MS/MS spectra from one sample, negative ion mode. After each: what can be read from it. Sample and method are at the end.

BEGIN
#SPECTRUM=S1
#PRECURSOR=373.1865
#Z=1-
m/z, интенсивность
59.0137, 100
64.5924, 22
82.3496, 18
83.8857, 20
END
Ion formula C18H29O8-; adduct and structure open. This scan alone may not settle the call. Estimated probability 0.96. tR 203 s. Energy setting: 30.
Fragment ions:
- 59.0137 = C2H3O2-

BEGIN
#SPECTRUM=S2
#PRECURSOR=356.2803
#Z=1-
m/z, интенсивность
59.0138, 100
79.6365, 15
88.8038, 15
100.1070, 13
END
Ion formula C20H38NO4-; adduct and structure open. This scan alone may not settle the call. Estimated probability 0.94. tR 203 s. Energy setting: 30.
Fragment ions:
- 59.0138 = C2H3O2-

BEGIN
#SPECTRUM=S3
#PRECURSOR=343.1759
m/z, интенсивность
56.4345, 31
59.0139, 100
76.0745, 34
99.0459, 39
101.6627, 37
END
Ion formula C17H27O7-; adduct and structure open. Estimated probability 0.95. The spectrum may be mixed. tR 203 s. Energy setting: 30.
Fragment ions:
- 99.0459 = C5H7O2-
- 59.0139 = C2H3O2-

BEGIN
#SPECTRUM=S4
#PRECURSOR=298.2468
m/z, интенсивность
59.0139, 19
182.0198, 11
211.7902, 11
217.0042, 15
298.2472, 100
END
Ion formula probably C18H33O3-. The selected precursor is its M+1 isotope peak. tR 203 s. Energy setting: 30.

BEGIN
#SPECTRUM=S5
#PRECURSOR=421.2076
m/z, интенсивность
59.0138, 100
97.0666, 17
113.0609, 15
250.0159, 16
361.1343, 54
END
Ion formula probably C19H33O10-. This scan alone may not settle the call. Estimated probability 0.84. The spectrum may be mixed. tR 203 s. Energy setting: 30.
Fragment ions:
- 113.0609 = C6H9O2-
- 97.0666 = C6H9O-
- 59.0138 = C2H3O2-

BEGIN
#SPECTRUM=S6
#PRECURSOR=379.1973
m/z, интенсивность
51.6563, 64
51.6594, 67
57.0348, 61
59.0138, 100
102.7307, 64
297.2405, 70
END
Ion formula probably C17H31O9-. This scan alone may not settle the call. Much of the strong signal is not assigned to this ion. tR 202 s. Energy setting: 30.

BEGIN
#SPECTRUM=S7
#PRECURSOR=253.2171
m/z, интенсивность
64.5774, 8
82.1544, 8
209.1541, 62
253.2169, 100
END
Ion formula C16H29O2-; adduct and structure open. This scan alone may not settle the call. Estimated probability 0.98. The spectrum may be mixed. tR 203 s. Energy setting: 30.
Fragment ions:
- 253.2169 = precursor
- 209.1541 = C13H21O2- (C3H8 lost)

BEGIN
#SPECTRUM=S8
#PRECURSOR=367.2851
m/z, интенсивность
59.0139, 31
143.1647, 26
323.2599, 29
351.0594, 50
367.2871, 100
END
Ion formula probably C22H39O4-. The spectrum may be mixed. tR 202 s. Energy setting: 30.

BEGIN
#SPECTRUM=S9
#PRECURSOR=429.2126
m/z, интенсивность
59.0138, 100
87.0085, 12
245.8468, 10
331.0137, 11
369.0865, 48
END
Ion formula probably C21H33O9-. Estimated probability 0.64. The spectrum may be mixed. tR 204 s. Energy setting: 30.
Fragment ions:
- 87.0085 = C3H3O3-
- 59.0138 = C2H3O2-

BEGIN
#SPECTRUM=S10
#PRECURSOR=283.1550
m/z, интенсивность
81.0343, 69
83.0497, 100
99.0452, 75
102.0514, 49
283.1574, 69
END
C15H23O5-; most likely C15H24O5 as [M-H]-. No structure assigned. Estimated probability 0.75. The spectrum may be mixed. tR 203 s. Energy setting: 30.
Fragment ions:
- 283.1574 = precursor
- 99.0452 = C5H7O2-
- 83.0497 = C5H7O-
- 81.0343 = C5H5O-

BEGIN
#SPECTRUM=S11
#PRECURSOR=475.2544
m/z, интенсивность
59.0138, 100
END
Ion formula C23H39O10-; adduct and structure open. This scan alone may not settle the call. Estimated probability 0.94. The spectrum may be mixed. tR 203 s. Energy setting: 30.
Fragment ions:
- 59.0138 = C2H3O2-

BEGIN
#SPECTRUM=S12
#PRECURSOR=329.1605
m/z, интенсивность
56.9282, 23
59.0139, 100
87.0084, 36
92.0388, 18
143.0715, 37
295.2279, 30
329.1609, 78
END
Ion formula probably C16H25O7-. This scan alone may not settle the call. Estimated probability 0.83. The spectrum may be mixed. tR 204 s. Energy setting: 30.
Fragment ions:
- 329.1609 = precursor
- 143.0715 = C7H11O3-
- 87.0084 = C3H3O3-
- 59.0139 = C2H3O2-

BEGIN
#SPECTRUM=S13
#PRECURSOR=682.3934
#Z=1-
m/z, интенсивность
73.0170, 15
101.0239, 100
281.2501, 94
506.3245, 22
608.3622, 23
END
Ion formula probably C32H61NO12P-. This ion alone may not settle the call. Estimated probability 0.51. tR 203 s. Energy setting: 30.
Fragment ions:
- 506.3245 = C25H49NO7P-
- 101.0239 = C4H5O3-

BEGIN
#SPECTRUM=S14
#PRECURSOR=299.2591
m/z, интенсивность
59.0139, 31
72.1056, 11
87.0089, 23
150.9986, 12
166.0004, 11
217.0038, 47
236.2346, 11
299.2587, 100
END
Ion formula probably C18H35O3-. This ion alone may not settle the call. The spectrum may be mixed. tR 203 s. Energy setting: 30.

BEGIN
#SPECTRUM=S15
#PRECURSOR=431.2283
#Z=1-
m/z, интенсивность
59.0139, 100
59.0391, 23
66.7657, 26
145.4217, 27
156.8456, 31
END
Ion formula C21H35O9-; adduct and structure open. This scan alone may not settle the call. Much of the strong signal is not assigned to this ion. tR 203 s. Energy setting: 30.

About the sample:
Species: Caenorhabditis elegans
MS platform: Thermo Orbitrap ID-X Tribrid
Material: whole worms (day 1 adults)
Method: negative mode lipidomics, C18
Medium: NGM plates with OP50, 51 mM NaCl
Time: day 1 adult
Genotype: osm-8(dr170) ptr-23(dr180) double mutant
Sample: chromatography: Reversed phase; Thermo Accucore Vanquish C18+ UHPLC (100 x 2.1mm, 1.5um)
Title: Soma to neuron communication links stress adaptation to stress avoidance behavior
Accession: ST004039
